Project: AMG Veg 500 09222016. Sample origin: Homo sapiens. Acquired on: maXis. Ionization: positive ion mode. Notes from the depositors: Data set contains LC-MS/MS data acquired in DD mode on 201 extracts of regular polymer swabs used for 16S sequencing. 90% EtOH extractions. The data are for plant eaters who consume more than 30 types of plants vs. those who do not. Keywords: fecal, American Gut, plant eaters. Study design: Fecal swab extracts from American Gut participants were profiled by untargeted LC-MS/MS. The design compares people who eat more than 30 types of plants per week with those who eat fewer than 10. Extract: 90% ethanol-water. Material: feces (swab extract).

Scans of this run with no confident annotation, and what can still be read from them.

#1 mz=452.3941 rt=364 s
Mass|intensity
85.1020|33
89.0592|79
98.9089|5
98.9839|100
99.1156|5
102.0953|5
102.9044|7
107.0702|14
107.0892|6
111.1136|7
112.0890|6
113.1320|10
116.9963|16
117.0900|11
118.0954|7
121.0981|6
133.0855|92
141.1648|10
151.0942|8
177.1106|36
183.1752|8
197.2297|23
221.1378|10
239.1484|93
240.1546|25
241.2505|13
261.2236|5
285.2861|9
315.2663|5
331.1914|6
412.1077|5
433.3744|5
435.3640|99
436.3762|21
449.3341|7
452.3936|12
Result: Composition C24H54NO6+; not identified further. This ion alone may not settle the call.

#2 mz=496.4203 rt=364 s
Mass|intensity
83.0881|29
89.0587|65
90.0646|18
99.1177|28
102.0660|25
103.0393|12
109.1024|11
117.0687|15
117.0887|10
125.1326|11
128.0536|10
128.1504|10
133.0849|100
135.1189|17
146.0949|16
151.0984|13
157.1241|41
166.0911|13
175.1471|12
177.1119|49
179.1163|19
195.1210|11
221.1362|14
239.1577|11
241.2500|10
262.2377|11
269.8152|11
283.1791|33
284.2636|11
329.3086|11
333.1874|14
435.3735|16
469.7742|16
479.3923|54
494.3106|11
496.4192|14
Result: C26H58NO7+; most likely C26H54O7 as [M+NH4]+. No structure assigned.

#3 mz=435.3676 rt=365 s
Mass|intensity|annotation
85.1005|18|C6H13+
89.0602|100|
90.0633|5|
97.1013|5|C7H13+
98.9842|3|
99.1147|7|
111.1172|4|
121.1007|3|
127.1478|5|C9H19+
133.0847|58|
141.1651|5|
151.0991|9|
177.1117|23|
195.1194|4|
197.2244|8|
239.1485|48|C10H23O6+
285.2782|7|C18H37O2+
377.2670|4|
435.3663|11|C24H51O6+ (precursor)
Result: Tentatively CCCCCCCCCCCCCCOCCOCCOCCOCCOCCO or a related isomer (C24H50O6, [M+H]+). Class: Organooxygen compounds. Estimated probability 0.52.
Candidates for C24H50O6 [M+H]+, with the chance of each: CCCCCCCCCCCCCCOCCOCCOCCOCCOCCO 0.43 | other 0.57

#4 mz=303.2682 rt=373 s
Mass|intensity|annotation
79.0535|39|C6H7+
81.0348|100|
81.0706|49|C6H9+
82.0374|10|
83.0502|12|C5H7O+
83.0864|35|C6H11+
91.0554|14|
92.0669|9|
93.0700|45|C7H9+
95.0850|27|C7H11+
97.0662|12|
97.1013|17|C7H13+
105.0675|11|
109.1001|14|
111.0800|12|C7H11O+
111.1162|11|C8H15+
119.0858|32|C9H11+
120.0688|8|
121.0651|22|C8H9O+
121.1024|15|
123.0821|40|
132.0890|13|
133.1008|14|C10H13+
135.1175|22|C10H15+
144.0721|12|
145.0997|22|
149.1307|13|
159.1164|11|C12H15+
161.1257|14|
164.1570|14|
187.1536|11|
189.1347|8|
217.0992|8|
285.2600|12|
286.2635|13|
303.2707|64|C21H35O+ (precursor)
Result: Composition C21H35O+; not identified further. A better scan would help confirm this. Estimated probability 0.90.
Candidates for C21H34O [M+H]+, with the chance of each: CCC1CCC2C3CCC4CCCC(=O)C4(C)C3CCC12C 0.12 | CC1=CCC2(C)C3CCC4(C)C(O)CCC4C3CCC2(C)C1 0.09 | CCC1C(=O)CC2C3CCC4CCCCC4(C)C3CCC12C 0.08 | CCC1CCC2C3CCC4CC(=O)CCC4(C)C3CCC12C 0.07 | other 0.64

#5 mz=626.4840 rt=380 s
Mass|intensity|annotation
89.0599|6|C4H9O2+
133.0856|5|C6H13O3+
283.2629|100|C18H35O2+
284.2664|17|
609.4593|8|C32H65O10+ (NH3 lost)
626.4825|7|C32H68NO10+ (precursor)
Result: Tentatively CCCCCCCCCCCCCCCC(=O)OCCOCCOCCOCCOCCOCCOCCOCCO or a related isomer (C32H64O10, [M+NH4]+). Class: Fatty Acyls. Estimated probability 0.69.
Candidates for C32H64O10 [M+NH4]+, with the chance of each: CCCCCCCCCCCCCCCC(=O)OCCOCCOCCOCCOCCOCCOCCOCCO 0.69 | other 0.31

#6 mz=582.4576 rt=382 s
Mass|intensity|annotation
89.0597|4|
133.0857|5|C6H13O3+
283.2627|100|C18H35O2+
284.2665|15|
565.4298|6|C30H61O9+ (NH3 lost)
582.4582|3|C30H64NO9+ (precursor)
Result: Likely CCCCCCCCCCCCCCCC(=O)OCCOCCOCCOCCOCCOCCOCCO or a close isomer (C30H60O9, [M+NH4]+). Class: Fatty Acyls. Estimated probability 0.75.
Candidates for C30H60O9 [M+NH4]+, with the chance of each: CCCCCCCCCCCCCCCC(=O)OCCOCCOCCOCCOCCOCCOCCO 0.75 | other 0.25

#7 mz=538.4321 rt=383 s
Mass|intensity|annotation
89.0597|9|
133.0863|7|
283.2627|100|C18H35O2+
284.2667|15|
521.4032|5|C28H57O8+ (NH3 lost)
Result: Likely CCCCCCCCCCCCCCCC(=O)OCCOCCOCCOCCOCCOCCO or a close isomer (C28H56O8, [M+NH4]+). Class: Fatty Acyls. Estimated probability 0.72.
Candidates for C28H56O8 [M+NH4]+, with the chance of each: CCCCCCCCCCCCCCCC(=O)OCCOCCOCCOCCOCCOCCO 0.72 | other 0.28

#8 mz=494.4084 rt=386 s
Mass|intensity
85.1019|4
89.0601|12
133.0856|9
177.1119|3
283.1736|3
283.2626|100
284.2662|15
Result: Composition C26H56NO7+; not identified further. Some main peaks are unassigned, so the spectrum may be mixed.

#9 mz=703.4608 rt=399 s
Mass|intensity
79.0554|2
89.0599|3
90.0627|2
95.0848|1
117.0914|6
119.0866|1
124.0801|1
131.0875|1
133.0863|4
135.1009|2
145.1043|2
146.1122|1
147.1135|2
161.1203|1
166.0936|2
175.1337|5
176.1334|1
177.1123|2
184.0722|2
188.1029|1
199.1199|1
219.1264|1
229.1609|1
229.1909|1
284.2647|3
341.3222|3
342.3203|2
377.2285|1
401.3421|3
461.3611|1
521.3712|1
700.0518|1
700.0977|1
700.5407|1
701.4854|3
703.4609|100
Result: Small ions: 135.1009 C6H15O3+, 133.0863 C6H13O3+, 119.0866 C9H11+, 117.0914 C6H13O2+, 95.0848 C7H11+, 89.0599 C4H9O2+. Commonly read as 133.0863 (polyethylene glycol unit), 89.0599 (polyethylene glycol unit), though other structures fit. No formula scored well. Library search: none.

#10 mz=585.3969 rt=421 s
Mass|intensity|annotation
79.0535|1|C6H7+
81.0720|1|
83.0867|1|
85.1025|1|
95.0856|1|C7H11+
109.1018|2|C8H13+
117.0710|1|
119.0848|1|C9H11+
123.1189|1|
128.0661|1|
133.0845|1|
151.1487|1|C11H19+
157.0975|1|
183.1190|1|
198.1433|1|
209.1384|1|C9H21O5+
275.1124|1|C12H19O7+
283.2632|1|C18H35O2+
301.1223|1|
301.2212|1|
302.1423|1|
311.2917|2|
312.3001|2|
319.1361|12|C12H24NaO8+
320.1387|3|
359.1984|1|
403.3601|1|
527.3905|6|C28H56NaO7+ (C2H2O2 lost)
528.3967|1|
541.3843|1|
582.4016|1|
582.8653|1|
583.1752|1|
583.3739|1|
583.4271|1|
585.3972|100|C30H58NaO9+ (precursor)
Result: Tentatively CCCCCCCCCCCCCCCCCC(=O)OCCOCCOCCOCCOCCOCC(=O)O or a related isomer (C30H58O9, [M+Na]+). Class: Carboxylic acids and derivatives. A better scan would help confirm this. Estimated probability 0.66.
Candidates for C30H58O9 [M+Na]+, with the chance of each: CCCCCCCCCCCCCCCCCC(=O)OCCOCCOCCOCCOCCOCC(=O)O 0.66 | other 0.34

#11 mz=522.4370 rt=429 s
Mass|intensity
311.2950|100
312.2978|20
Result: Composition C28H60NO7+; not identified further. Some main peaks are unassigned, so the spectrum may be mixed.

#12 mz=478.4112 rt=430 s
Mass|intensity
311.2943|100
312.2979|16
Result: Composition C26H56NO6+; not identified further. Some main peaks are unassigned, so the spectrum may be mixed.

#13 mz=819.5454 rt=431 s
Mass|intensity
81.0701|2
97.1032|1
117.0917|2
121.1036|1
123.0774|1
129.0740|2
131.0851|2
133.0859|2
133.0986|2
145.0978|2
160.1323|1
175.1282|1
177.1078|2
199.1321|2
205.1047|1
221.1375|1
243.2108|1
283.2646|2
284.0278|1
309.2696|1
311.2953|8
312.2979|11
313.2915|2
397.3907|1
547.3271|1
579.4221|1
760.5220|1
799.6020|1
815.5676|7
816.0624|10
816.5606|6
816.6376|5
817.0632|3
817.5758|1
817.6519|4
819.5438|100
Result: Small ions: 131.0851 C10H11+, 117.0917 C6H13O2+, 81.0701 C6H9+. No formula scored well. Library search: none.

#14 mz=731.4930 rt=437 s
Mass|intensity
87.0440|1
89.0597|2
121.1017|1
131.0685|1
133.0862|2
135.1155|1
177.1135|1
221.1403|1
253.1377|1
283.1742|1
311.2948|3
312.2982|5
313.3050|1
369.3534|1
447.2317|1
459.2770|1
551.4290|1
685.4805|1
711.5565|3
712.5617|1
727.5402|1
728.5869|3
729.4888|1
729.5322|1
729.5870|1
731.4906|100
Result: Composition C37H72NaO12+; not identified further. This ion alone may not settle the call.

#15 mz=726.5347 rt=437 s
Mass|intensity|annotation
87.0442|8|C4H7O2+
311.2946|100|C20H39O2+
312.2980|25|
726.5330|18|C37H76NO12+ (precursor)
Result: C37H76NO12+; most likely C37H72O12 as [M+NH4]+. No structure assigned. Estimated probability 0.84.
Candidates for C37H72O12 [M+NH4]+, with the chance of each: CCCCCCCCCCCCCCCCCC(=O)OCCOCCOCCOCCOCCOCCOCCOCCOCCC(=O)O 0.45 | CCCCCCCCCCCCCCCCCC(=O)OCCOCCOCCOCCOCCOCCOCCOCCOCC(=O)OC 0.20 | other 0.35

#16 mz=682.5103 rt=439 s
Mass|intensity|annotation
133.0862|4|C6H13O3+
311.2943|100|C20H39O2+
312.2975|20|
682.5111|17|C35H72NO11+ (precursor)
Result: Tentative composition C35H72NO11+. Estimated probability 0.50.
Candidates for C35H68O11 [M+NH4]+, with the chance of each: CCCCCCCCCCCCCCCCCC(=O)OCCOCCOCCOCCOCCOCCOCCOCC(=O)OC 0.12 | CCCCCCCCCCCCCCCCCC(=O)OCCOCCOCCOCCOCCOCCOCCOCCC(=O)O 0.06 | CCCCCCCCCCCCCCCCCC(=O)OCCOCCOCCOCCOCCOCCOCCOCCOC=O (in silico) 0.05 | other 0.77
